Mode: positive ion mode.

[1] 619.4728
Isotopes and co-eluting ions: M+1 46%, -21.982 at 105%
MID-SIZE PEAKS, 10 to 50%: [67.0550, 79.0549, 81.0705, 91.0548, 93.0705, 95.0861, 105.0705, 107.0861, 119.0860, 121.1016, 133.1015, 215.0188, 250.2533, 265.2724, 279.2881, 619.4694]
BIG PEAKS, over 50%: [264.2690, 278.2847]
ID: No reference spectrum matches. No formula scored well. Small ions: 119.0860 C9H11+, 107.0861 C8H11+, 95.0861 C7H11+, 93.0705 C7H9+, 91.0548 C7H7+, 81.0705 C6H9+, 79.0549 C6H7+, 67.0550 C5H7+. Possible markers: 91.0548 (benzyl or tropylium). Retention 778 s.

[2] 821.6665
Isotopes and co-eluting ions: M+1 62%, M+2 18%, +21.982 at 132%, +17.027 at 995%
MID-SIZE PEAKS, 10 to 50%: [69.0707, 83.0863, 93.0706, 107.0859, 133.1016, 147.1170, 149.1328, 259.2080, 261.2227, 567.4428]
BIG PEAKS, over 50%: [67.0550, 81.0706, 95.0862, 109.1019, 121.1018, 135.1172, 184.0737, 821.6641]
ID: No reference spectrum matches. No formula scored well. Small ions: 135.1172 C10H15+, 121.1018 C9H13+, 109.1019 C8H13+, 107.0859 C8H11+, 95.0862 C7H11+, 93.0706 C7H9+, 81.0706 C6H9+, 67.0550 C5H7+. Retention 785 s.

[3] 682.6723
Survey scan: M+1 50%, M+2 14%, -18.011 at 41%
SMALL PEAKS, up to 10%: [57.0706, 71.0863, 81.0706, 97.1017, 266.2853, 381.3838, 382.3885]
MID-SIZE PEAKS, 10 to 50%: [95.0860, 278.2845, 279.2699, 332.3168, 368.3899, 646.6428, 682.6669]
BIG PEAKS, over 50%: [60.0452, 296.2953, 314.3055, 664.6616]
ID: A weak lead: Cer 43:0;O3, C43H87NO4, [M+H]+. Retention 786 s.

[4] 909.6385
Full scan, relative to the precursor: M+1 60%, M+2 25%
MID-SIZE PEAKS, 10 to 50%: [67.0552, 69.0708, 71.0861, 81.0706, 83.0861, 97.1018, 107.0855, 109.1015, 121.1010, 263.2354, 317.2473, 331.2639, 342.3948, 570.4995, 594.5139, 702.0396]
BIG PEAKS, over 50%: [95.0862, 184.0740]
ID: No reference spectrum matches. No formula scored well. Small ions: 109.1015 C8H13+, 107.0855 C8H11+, 97.1018 C7H13+, 95.0862 C7H11+, 83.0861 C6H11+, 81.0706 C6H9+, 71.0861 C5H11+. Retention 769 s.

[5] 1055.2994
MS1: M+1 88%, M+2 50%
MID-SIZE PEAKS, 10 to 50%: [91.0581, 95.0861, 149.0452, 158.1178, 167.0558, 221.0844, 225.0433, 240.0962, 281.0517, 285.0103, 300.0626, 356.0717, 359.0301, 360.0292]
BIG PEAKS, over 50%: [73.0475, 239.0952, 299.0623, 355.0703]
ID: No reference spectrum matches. No formula scored well. Small ions: 158.1178 C8H16NO2+, 149.0452 C5H9O5+, 95.0861 C7H11+. Retention 781 s.

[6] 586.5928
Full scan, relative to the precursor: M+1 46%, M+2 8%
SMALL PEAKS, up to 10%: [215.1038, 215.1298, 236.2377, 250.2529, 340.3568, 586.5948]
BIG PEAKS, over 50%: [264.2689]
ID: Ion C40H76NO+, likely [M+H-2H2O]+ of C40H79NO3; structure open. Class: Sphingolipids. Retention 768 s.

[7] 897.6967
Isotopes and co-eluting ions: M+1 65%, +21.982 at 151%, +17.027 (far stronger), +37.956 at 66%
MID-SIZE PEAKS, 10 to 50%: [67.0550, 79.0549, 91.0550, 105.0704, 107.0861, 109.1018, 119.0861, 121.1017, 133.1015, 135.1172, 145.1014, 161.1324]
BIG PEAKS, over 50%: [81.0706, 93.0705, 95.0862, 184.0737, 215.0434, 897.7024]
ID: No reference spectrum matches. No formula scored well. Small ions: 133.1015 C10H13+, 121.1017 C9H13+, 119.0861 C9H11+, 107.0861 C8H11+, 95.0862 C7H11+, 93.0705 C7H9+, 81.0706 C6H9+, 67.0550 C5H7+. Retention 778 s.

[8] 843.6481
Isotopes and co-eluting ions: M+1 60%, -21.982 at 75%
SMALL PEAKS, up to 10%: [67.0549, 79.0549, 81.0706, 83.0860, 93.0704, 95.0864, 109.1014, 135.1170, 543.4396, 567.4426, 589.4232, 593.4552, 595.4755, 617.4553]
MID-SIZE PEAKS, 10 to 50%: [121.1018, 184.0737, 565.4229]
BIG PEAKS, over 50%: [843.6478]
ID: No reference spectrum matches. No formula scored well. Small ions: 121.1018 C9H13+, 109.1014 C8H13+, 95.0864 C7H11+, 93.0704 C7H9+, 83.0860 C6H11+, 81.0706 C6H9+, 79.0549 C6H7+, 67.0549 C5H7+. Retention 785 s.

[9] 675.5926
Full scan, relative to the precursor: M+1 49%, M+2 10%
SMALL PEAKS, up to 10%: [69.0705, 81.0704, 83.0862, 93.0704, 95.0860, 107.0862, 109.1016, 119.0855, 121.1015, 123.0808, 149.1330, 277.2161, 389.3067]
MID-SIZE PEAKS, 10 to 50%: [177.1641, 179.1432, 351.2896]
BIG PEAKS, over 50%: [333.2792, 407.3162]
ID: Best ion formula, uncertain: C43H79O5+. Retention 773 s.

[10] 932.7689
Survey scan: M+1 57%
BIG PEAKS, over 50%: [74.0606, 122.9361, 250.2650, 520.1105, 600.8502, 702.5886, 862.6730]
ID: Best ion formula, uncertain: C60H102NO6+. A better scan would help confirm this. Some main peaks are unassigned, so the spectrum may be mixed. Retention 789 s.

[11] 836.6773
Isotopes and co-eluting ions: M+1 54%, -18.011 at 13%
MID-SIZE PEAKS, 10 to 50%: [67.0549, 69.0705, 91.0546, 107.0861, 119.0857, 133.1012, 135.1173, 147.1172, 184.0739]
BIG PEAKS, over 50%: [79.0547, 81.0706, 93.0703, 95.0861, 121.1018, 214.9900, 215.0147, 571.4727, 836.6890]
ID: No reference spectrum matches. No formula scored well. Small ions: 135.1173 C10H15+, 121.1018 C9H13+, 95.0861 C7H11+, 93.0703 C7H9+, 91.0546 C7H7+, 81.0706 C6H9+, 79.0547 C6H7+, 67.0549 C5H7+. Possible markers: 91.0546 (benzyl or tropylium). Retention 773 s.

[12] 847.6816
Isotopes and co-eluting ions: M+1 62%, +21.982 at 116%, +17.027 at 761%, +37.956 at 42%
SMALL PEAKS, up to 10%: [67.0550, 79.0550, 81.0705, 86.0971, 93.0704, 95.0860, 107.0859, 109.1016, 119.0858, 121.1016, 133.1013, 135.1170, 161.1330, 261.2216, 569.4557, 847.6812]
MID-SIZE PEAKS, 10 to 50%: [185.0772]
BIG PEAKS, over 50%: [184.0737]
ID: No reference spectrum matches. No formula scored well. Small ions: 135.1170 C10H15+, 121.1016 C9H13+, 109.1016 C8H13+, 95.0860 C7H11+, 86.0971 C5H12N+, 81.0705 C6H9+, 67.0550 C5H7+. Retention 785 s.

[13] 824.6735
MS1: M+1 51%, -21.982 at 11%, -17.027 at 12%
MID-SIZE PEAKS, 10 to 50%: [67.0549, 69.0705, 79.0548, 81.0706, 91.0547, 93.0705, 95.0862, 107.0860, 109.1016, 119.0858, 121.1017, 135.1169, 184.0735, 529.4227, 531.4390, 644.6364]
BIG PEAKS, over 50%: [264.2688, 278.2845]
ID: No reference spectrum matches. No formula scored well. Small ions: 135.1169 C10H15+, 121.1017 C9H13+, 109.1016 C8H13+, 95.0862 C7H11+, 93.0705 C7H9+, 81.0706 C6H9+, 79.0548 C6H7+, 67.0549 C5H7+. Retention 777 s.

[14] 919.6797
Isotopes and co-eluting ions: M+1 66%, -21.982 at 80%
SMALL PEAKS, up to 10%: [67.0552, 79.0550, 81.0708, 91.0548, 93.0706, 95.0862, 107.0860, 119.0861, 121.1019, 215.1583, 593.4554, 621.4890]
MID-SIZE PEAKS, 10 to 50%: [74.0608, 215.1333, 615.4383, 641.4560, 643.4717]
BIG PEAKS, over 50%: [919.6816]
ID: Composition C59H92NaO6+; not identified further. Class: Glycerolipids. This ion alone may not settle the call. Retention 777 s.

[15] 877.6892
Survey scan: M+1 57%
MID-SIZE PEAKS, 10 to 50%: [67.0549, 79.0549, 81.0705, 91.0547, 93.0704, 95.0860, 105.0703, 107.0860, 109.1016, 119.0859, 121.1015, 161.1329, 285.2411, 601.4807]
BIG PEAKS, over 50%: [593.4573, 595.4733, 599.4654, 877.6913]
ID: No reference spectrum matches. No formula scored well. Small ions: 121.1015 C9H13+, 107.0860 C8H11+, 95.0860 C7H11+, 93.0704 C7H9+, 91.0547 C7H7+, 81.0705 C6H9+, 79.0549 C6H7+, 67.0549 C5H7+. Possible markers: 91.0547 (benzyl or tropylium). Retention 770 s.

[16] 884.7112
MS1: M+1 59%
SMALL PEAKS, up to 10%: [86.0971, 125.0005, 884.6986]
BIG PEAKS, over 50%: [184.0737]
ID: Ion C51H99NO8P+, likely [M+H]+ of C51H98NO8P; structure open. Class: Glycerophospholipids. Retention 769 s.

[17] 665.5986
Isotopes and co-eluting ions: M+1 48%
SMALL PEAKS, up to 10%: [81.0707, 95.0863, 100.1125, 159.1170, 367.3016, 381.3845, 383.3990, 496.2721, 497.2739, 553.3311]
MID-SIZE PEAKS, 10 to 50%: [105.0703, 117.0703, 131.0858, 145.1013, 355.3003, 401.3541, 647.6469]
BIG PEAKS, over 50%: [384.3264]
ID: Best ion formula, uncertain: C44H77N2O2+. Retention 781 s.
Chance of each structure for C44H76N2O2 [M+H]+: CCCCCCCCC=CCCCCCCCC(=O)NCc1cccc(CNC(=O)CCCCCCCC=CCCCCCCCC)c1 (0.08); CCCCCCCCC=CCCCCCCCC(=O)NCc1ccc(CNC(=O)CCCCCCCC=CCCCCCCCC)cc1 (0.05); other (0.87)

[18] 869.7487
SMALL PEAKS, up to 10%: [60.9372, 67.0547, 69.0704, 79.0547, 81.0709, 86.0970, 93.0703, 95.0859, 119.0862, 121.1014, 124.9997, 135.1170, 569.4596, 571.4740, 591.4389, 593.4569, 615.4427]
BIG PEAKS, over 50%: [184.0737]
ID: A weak lead: SM 46:2;O2, C51H101N2O6P, [M+H]+. The spectrum may be mixed. Retention 790 s.

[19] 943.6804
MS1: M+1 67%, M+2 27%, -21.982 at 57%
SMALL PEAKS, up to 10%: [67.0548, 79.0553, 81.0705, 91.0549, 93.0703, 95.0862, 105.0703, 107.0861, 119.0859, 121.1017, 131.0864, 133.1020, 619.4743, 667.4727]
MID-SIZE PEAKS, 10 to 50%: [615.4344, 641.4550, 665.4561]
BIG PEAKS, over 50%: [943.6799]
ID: Best ion formula, uncertain: C61H92NaO6+. Retention 774 s.

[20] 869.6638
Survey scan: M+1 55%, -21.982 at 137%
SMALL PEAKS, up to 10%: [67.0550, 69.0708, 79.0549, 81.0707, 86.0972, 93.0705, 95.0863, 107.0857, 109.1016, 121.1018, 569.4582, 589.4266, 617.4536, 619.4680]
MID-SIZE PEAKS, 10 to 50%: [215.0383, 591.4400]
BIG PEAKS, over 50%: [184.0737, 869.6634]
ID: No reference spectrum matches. No formula scored well. Small ions: 121.1018 C9H13+, 95.0863 C7H11+, 93.0705 C7H9+, 86.0972 C5H12N+, 81.0707 C6H9+, 67.0550 C5H7+. Retention 788 s.

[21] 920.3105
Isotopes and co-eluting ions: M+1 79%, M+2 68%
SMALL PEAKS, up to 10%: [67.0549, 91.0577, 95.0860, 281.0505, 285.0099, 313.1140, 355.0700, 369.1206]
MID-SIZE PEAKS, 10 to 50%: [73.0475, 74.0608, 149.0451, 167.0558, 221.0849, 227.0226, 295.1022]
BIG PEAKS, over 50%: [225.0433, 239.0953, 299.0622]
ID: Reads as siloxane background ion. Retention 790 s.

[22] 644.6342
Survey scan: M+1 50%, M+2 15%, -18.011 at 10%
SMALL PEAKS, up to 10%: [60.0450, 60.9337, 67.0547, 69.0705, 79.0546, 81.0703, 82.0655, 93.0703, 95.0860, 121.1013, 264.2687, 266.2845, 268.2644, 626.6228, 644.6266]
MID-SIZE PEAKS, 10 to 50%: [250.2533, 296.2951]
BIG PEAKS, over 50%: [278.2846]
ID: Composition C43H82NO2+; not identified further. A better scan would help confirm this. Retention 772 s.

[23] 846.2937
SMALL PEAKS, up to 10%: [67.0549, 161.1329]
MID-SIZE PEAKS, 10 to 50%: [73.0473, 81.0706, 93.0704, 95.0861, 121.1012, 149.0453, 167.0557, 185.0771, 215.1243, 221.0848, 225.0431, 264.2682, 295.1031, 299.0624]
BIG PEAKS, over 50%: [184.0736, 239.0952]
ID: Reads as siloxane background ion. A better scan would help confirm this. The spectrum may be mixed. Retention 768 s.

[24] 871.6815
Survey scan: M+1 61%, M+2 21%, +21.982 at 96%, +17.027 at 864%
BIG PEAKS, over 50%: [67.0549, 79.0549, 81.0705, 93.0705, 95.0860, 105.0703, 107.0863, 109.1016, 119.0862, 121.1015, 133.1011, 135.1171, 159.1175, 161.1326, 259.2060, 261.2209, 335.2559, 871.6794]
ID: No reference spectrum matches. No formula scored well. Small ions: 159.1175 C12H15+, 121.1015 C9H13+, 119.0862 C9H11+, 109.1016 C8H13+, 95.0860 C7H11+, 93.0705 C7H9+, 81.0705 C6H9+, 67.0549 C5H7+. Retention 772 s.

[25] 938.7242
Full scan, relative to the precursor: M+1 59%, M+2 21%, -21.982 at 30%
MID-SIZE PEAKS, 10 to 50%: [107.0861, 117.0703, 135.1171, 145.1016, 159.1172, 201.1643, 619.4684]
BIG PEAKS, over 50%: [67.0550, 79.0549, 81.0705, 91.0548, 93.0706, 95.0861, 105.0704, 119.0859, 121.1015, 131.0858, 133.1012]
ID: Ion C61H96NO6+, likely [M+NH4]+ of C61H92O6; structure open. Class: Glycerolipids. Retention 770 s.

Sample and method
Organism: Danio rerio
Instrument: Thermo Q Exactive HF-X Orbitrap
Material: muscle
Method: reversed phase C18, positive/negative switching, lipidomics
Time: 4 weeks
Genotype: tango2 mutant
This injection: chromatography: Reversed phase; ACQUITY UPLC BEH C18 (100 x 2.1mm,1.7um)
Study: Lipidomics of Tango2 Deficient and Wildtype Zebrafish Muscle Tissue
